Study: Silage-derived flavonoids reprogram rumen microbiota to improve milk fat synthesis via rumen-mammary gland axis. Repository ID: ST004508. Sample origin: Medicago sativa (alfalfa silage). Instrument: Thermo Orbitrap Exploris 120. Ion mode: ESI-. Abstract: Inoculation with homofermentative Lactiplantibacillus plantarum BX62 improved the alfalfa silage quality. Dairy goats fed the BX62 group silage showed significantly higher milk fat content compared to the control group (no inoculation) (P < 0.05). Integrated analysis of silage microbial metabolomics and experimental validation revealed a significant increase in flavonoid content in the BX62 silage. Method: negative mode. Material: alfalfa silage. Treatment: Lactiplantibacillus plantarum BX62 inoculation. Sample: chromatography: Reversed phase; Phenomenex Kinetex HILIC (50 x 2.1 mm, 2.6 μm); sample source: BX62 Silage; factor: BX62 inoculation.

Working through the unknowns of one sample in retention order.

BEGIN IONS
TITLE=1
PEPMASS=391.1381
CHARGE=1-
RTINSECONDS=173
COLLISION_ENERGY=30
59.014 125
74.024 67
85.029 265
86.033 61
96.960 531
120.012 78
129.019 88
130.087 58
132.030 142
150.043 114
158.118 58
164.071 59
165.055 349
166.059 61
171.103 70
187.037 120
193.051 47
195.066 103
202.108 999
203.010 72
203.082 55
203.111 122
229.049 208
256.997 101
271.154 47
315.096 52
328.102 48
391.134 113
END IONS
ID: Best ion formula, uncertain: C20H23O8-. This scan alone may not settle the call.

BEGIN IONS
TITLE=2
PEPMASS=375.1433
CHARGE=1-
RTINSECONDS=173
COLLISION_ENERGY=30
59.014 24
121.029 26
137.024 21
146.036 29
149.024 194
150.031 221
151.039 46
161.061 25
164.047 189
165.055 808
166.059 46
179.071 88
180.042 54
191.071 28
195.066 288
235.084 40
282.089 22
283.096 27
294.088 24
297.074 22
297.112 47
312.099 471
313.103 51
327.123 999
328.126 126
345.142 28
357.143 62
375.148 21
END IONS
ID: Tentatively COc1cc(C(O)C(CO)Oc2ccc(C=CCO)cc2OC)ccc1O (C20H24O7, [M-H]-).
Chance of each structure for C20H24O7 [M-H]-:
  0.51 COc1cc(C(O)C(CO)Oc2ccc(C=CCO)cc2OC)ccc1O
  0.05 COc1cc(C=CCO)ccc1Oc1ccc(C(O)C(O)CO)cc1OC
  0.05 COc1cc(C(O)C(CO)Oc2cccc(OC)c2C=CCO)ccc1O
  0.39 other
Assigned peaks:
  327.123 C19H19O5- (CH4O2 lost)
  312.099 C18H16O5-•
  297.112 C18H17O4- (C2H6O3 lost)
  195.066 C10H11O4-
  179.071 C10H11O3-
  165.055 C9H9O3-
  164.047 C9H8O3-•
  151.039 C8H7O3-
  150.031 C8H6O3-•
  149.024 C8H5O3-

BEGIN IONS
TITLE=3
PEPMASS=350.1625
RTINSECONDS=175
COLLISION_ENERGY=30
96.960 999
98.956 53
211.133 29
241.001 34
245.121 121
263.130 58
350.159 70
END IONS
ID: Candidate ion formulas, none certain: C15H28NO6S- (70% of fragment height). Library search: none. The spectrum may be mixed.

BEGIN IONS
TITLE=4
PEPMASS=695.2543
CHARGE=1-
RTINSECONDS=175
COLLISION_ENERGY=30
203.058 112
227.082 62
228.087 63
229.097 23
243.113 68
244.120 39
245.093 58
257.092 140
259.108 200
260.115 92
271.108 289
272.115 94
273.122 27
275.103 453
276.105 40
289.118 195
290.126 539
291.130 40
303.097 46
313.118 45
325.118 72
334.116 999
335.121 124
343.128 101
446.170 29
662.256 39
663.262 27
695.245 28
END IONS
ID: Candidate ion formulas, none certain: C34H39N4O12- (96% of fragment height). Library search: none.

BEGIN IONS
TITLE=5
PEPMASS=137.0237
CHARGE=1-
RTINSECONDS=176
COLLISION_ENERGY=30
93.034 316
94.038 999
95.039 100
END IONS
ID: The ion is C7H5O3-. This scan alone may not settle the call. Much of the strong signal is not assigned to this ion.

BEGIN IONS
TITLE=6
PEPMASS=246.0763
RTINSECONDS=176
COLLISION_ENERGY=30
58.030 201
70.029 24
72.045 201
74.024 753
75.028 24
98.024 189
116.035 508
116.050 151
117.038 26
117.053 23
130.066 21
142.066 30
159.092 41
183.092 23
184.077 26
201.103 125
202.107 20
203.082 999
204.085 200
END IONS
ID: Best ion formula, uncertain: C13H12NO4-. The spectrum may be mixed.
Assigned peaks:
  116.050 C8H6N-
  116.035 C4H6NO3-
  98.024 C4H4NO2-
  74.024 C2H4NO2-
  72.045 C3H6NO-
  58.030 C2H4NO-

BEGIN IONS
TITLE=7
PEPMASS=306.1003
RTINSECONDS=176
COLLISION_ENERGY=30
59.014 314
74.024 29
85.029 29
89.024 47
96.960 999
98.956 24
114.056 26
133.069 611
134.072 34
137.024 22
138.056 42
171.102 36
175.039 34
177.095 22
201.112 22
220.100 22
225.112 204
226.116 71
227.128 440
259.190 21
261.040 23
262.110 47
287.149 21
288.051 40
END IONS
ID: Candidate ion formulas, none certain: C12H20NO6S- (81% of fragment height). Top candidate: [M-H]- of C12H21NO6S. If C12H20NO6S-: fragments: 262.110 C11H20NO4S-, 227.128 C12H19O4-, 225.112 C12H17O4-, 138.056 C7H8NO2-, 133.069 C6H13OS-, 96.960 HO4S-, 89.024 C3H5O3-, 59.014 C2H3O2-. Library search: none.

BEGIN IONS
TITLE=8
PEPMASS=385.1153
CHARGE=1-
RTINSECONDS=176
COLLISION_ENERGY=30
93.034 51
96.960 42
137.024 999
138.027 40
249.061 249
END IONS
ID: Best ion formula, uncertain: C14H25O10S-. This scan alone may not settle the call.
Chance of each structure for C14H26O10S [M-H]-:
  0.08 3,4-dihydroxy-6-octoxy-5-sulfooxyoxane-2-carboxylic acid, CCCCCCCCOC1OC(C(=O)O)C(O)C(O)C1OS(=O)(=O)O
  0.04 CCCCCCCC(=O)C(O)C1OC(O)C(O)C(O)C1OS(=O)(=O)O
  0.88 other
Assigned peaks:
  249.061 C9H13O8-
  137.024 C7H5O3-
  96.960 HO4S-
  93.034 C6H5O-

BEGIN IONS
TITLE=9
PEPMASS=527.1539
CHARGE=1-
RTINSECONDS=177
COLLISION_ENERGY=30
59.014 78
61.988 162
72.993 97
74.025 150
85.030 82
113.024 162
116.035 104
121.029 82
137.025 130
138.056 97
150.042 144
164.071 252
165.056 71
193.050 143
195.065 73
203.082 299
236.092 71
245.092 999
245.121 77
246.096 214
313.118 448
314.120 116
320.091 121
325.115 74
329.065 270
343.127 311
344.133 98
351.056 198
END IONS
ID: Low-mass fragments fit 138.056 C7H8NO2-, 116.035 C4H6NO3-, 113.024 C5H5O3-, 85.030 C4H5O2-, 74.025 C2H4NO2-, 72.993 C2HO3-, 59.014 C2H3O2-. Possible markers: 113.024 (hexuronic acid or hexose fragment), 74.025 (glycinate). No formula scored well. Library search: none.

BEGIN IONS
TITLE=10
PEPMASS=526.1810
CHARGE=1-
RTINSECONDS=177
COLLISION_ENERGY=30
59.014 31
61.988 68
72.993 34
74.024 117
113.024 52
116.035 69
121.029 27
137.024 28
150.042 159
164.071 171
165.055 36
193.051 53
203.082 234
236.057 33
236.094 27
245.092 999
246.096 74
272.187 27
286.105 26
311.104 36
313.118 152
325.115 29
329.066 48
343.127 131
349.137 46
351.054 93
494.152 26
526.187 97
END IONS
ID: Low-mass fragments fit 116.035 C4H6NO3-, 113.024 C5H5O3-, 74.024 C2H4NO2-. No formula scored well. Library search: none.

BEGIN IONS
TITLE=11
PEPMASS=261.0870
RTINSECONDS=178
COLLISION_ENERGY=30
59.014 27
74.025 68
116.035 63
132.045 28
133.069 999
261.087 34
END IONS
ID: Best ion formula, uncertain: C13H13N2O4-. This spectrum alone may not be enough to confirm it. Much of the strong signal is not assigned to this ion.

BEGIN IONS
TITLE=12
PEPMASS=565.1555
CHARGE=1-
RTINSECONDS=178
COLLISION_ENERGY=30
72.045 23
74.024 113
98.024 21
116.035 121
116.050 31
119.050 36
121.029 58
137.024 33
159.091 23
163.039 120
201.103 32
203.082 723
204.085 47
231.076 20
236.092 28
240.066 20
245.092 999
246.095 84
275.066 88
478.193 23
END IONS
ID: Low-mass fragments fit 116.035 C4H6NO3-, 74.024 C2H4NO2-. Candidate ion formulas, none certain: C27H25N4O10- (95% of fragment height). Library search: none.

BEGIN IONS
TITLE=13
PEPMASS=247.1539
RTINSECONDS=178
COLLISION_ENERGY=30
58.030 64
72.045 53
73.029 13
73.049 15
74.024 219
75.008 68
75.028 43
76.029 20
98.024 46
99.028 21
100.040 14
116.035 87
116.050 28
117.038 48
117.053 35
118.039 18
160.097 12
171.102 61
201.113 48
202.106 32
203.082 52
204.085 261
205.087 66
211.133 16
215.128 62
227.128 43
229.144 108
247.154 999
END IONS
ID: Likely formula C12H24O5 ([M-H]-, ion C12H23O5-).

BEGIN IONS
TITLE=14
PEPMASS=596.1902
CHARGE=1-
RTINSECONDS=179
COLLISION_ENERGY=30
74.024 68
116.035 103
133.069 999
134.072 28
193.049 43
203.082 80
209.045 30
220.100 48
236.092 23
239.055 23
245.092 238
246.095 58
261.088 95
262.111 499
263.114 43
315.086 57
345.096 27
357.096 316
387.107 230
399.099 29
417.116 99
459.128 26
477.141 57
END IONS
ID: Low-mass fragments fit 116.035 C4H6NO3-, 74.024 C2H4NO2-. No formula scored well. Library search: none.

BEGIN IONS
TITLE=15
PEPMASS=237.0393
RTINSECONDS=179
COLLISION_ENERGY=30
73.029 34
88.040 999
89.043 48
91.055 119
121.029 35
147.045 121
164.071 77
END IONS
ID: Best ion formula, uncertain: C11H9O6-. Much of the strong signal is not assigned to this ion. The spectrum may be mixed.

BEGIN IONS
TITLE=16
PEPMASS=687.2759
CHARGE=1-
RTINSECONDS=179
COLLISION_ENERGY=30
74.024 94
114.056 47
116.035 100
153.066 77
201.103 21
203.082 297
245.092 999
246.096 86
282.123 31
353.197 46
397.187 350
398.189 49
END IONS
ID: Low-mass fragments fit 153.066 C7H9N2O2-, 116.035 C4H6NO3-, 74.024 C2H4NO2-. Candidate ion formulas, none certain: C35H39N6O9- (95% of fragment height). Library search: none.

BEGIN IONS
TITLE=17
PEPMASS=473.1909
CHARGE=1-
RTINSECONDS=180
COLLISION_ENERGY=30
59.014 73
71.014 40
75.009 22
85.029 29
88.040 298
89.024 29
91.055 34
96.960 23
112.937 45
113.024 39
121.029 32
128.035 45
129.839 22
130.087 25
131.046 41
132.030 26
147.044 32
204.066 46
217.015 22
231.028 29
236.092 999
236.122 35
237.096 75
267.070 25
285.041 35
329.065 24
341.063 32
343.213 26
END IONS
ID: Best ion formula, uncertain: C24H29N2O8-.
Assigned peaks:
  236.092 C12H14NO4-
  204.066 C11H10NO3-
  131.046 C4H7N2O3-
  128.035 C5H6NO3-
  88.040 C3H6NO2-
  59.014 C2H3O2-

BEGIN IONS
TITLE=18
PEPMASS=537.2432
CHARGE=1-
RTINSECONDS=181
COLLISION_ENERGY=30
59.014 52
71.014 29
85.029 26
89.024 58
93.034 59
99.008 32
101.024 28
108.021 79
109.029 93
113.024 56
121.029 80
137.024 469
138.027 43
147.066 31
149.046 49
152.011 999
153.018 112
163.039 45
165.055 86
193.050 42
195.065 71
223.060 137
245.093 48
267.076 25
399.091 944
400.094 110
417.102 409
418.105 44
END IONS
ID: Low-mass fragments fit 113.024 C5H5O3-, 109.029 C6H5O2-, 93.034 C6H5O-, 89.024 C3H5O3-, 59.014 C2H3O2-. No formula scored well. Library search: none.

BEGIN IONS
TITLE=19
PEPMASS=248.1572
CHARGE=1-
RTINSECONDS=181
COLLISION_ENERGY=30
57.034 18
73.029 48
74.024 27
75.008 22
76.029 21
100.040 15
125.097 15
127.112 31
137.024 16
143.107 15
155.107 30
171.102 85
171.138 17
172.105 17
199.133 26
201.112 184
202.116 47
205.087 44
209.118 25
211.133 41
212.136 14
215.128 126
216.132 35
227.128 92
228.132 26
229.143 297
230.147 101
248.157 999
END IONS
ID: Likely formula C12H24O5 ([M-H]-, ion C12H23O5-). What was isolated is the M+1 isotope of that ion.
